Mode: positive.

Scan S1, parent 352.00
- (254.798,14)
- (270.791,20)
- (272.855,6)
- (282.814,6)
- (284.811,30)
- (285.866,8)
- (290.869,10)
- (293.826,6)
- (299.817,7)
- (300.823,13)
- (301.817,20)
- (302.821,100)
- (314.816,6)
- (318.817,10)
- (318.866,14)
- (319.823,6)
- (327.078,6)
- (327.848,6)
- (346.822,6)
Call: Reads as inorganic or metal-containing ion. Estimated probability 0.80. Observed at 1411 s.

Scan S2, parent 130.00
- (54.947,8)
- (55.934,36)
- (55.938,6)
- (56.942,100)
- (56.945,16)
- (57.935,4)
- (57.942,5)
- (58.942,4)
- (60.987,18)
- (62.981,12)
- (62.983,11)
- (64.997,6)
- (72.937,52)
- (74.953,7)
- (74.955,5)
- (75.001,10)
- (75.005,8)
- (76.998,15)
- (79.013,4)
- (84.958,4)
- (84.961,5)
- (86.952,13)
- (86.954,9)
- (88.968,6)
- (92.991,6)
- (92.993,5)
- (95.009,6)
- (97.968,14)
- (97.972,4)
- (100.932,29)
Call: Reads as inorganic or metal-containing ion. Estimated probability 0.80. Observed at 1412 s.

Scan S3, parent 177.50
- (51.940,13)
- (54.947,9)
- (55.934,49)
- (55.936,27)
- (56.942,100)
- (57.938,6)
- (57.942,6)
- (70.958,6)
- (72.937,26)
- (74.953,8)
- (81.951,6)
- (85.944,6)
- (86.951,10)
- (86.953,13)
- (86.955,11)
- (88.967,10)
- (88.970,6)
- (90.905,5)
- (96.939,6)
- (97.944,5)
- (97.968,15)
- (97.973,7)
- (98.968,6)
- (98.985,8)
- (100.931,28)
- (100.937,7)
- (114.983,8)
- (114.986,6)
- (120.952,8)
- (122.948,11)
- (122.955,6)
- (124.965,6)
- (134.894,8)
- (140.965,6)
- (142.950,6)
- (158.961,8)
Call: Reads as inorganic or metal-containing ion. Estimated probability 0.80. Observed at 1412 s.

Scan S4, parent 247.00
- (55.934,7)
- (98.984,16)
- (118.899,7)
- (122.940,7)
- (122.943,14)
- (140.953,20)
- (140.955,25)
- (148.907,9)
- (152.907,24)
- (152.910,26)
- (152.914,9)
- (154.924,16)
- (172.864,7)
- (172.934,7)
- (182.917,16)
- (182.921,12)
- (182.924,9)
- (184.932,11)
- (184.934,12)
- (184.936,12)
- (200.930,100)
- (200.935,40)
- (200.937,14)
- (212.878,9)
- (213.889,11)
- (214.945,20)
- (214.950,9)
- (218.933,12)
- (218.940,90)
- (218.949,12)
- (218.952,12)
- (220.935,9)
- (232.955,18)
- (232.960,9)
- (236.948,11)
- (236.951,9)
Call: Reads as inorganic or metal-containing ion. Estimated probability 0.80. Observed at 1412 s.

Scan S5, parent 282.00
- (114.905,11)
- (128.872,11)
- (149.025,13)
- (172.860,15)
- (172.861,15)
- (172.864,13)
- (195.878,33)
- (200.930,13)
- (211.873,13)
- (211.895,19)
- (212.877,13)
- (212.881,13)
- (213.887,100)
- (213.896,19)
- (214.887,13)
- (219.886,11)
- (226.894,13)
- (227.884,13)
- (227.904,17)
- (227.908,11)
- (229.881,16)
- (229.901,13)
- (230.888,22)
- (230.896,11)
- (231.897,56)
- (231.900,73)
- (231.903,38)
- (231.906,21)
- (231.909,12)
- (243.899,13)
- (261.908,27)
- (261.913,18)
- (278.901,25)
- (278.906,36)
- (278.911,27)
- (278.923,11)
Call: Reads as inorganic or metal-containing ion. Estimated probability 0.80. Observed at 1412 s.

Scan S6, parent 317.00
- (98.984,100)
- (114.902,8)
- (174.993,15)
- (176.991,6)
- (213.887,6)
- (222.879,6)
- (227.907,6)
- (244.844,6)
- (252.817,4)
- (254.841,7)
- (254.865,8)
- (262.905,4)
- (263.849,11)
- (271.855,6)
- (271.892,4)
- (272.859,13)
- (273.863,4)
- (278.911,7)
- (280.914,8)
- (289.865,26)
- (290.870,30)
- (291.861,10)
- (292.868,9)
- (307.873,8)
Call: Reads as inorganic or metal-containing ion. Estimated probability 0.80. Observed at 1412 s.

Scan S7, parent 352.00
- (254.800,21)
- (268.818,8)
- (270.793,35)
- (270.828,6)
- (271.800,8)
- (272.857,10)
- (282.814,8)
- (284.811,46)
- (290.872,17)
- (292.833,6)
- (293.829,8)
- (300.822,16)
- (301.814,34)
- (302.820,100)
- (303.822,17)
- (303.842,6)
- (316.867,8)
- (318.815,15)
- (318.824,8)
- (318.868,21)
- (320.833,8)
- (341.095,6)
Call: Reads as inorganic or metal-containing ion. This scan alone may not settle the call. Estimated probability 0.78. Observed at 1412 s.

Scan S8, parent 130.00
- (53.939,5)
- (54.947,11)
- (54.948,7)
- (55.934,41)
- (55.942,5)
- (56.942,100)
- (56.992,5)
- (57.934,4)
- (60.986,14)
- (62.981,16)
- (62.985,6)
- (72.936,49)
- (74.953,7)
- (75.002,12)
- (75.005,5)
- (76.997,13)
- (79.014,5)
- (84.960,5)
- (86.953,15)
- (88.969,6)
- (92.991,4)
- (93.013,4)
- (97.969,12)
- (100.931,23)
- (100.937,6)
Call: Reads as inorganic or metal-containing ion. Estimated probability 0.80. Observed at 1412 s.

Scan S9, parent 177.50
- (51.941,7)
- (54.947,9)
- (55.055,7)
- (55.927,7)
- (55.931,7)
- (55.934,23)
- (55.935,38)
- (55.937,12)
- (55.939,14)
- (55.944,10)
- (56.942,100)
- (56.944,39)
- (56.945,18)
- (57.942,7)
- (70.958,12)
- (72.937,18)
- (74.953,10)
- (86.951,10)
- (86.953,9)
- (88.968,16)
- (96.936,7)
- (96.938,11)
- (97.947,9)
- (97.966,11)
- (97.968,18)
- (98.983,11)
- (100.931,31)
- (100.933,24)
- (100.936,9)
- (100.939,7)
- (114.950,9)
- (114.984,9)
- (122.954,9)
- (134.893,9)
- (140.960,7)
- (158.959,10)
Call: Reads as inorganic or metal-containing ion. This scan alone may not settle the call. Estimated probability 0.78. Observed at 1412 s.

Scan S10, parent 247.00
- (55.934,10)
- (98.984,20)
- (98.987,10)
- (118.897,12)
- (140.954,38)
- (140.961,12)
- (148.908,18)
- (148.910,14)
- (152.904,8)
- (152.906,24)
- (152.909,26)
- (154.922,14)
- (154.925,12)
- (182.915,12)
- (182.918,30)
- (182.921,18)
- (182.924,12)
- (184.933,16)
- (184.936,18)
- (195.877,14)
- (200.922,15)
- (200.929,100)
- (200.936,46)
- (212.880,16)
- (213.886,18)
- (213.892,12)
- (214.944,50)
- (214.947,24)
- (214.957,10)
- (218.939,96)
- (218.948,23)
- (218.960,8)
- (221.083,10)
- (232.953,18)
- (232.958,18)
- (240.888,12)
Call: Reads as inorganic or metal-containing ion. Estimated probability 0.80. Observed at 1412 s.

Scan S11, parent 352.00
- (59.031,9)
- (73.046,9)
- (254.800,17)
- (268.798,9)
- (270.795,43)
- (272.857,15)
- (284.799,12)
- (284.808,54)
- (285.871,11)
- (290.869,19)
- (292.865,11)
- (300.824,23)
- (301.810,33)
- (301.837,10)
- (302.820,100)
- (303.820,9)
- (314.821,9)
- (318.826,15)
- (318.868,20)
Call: Reads as inorganic or metal-containing ion. This scan alone may not settle the call. Estimated probability 0.78. Observed at 1412 s.

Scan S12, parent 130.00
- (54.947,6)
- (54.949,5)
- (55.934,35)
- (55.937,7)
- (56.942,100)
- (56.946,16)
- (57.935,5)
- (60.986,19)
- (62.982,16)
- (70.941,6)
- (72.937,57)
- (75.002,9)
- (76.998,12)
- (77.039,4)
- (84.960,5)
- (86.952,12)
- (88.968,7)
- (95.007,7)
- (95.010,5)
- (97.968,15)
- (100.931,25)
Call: Reads as inorganic or metal-containing ion. Estimated probability 0.80. Observed at 1413 s.

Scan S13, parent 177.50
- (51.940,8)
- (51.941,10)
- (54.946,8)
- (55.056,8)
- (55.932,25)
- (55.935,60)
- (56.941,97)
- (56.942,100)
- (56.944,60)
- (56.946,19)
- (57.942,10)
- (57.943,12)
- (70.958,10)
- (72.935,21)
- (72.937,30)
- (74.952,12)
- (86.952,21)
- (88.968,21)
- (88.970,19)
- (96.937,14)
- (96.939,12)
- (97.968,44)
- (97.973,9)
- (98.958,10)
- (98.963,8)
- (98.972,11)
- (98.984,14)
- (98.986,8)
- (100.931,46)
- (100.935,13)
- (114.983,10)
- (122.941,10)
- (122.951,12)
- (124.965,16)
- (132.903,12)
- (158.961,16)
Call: Reads as inorganic or metal-containing ion. Estimated probability 0.80. Observed at 1413 s.

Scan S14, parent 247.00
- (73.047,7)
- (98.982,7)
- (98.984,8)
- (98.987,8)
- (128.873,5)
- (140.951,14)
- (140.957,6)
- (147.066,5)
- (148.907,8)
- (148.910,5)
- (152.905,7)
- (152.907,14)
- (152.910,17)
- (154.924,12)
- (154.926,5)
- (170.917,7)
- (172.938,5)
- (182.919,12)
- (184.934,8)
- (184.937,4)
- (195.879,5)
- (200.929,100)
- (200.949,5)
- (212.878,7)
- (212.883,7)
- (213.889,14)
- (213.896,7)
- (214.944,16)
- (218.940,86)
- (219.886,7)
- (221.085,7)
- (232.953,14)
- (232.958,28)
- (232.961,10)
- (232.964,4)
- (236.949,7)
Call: Reads as inorganic or metal-containing ion. Estimated probability 0.80. Observed at 1413 s.

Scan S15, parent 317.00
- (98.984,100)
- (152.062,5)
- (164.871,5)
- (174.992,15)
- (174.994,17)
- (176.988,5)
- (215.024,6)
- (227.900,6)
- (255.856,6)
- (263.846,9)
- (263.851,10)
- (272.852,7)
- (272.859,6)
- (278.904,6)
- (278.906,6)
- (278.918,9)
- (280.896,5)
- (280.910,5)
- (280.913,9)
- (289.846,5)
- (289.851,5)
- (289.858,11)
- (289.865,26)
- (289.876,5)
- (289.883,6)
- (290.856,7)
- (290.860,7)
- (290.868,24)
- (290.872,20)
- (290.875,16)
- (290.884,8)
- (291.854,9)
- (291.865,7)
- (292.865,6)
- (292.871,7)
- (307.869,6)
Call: Reads as inorganic or metal-containing ion. Estimated probability 0.80. Observed at 1413 s.

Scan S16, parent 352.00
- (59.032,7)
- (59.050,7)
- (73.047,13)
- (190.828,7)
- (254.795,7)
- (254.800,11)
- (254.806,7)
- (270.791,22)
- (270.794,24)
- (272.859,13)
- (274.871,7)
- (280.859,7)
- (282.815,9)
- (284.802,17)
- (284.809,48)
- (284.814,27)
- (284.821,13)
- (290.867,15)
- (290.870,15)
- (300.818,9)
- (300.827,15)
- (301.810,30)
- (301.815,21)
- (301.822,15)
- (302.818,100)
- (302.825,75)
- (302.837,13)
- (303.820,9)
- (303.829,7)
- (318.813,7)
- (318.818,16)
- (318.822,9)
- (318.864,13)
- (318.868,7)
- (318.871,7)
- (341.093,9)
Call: Reads as inorganic or metal-containing ion. Estimated probability 0.80. Observed at 1413 s.

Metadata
Method: in-house method, reversed-phase LC-HRMS
Run type: blank
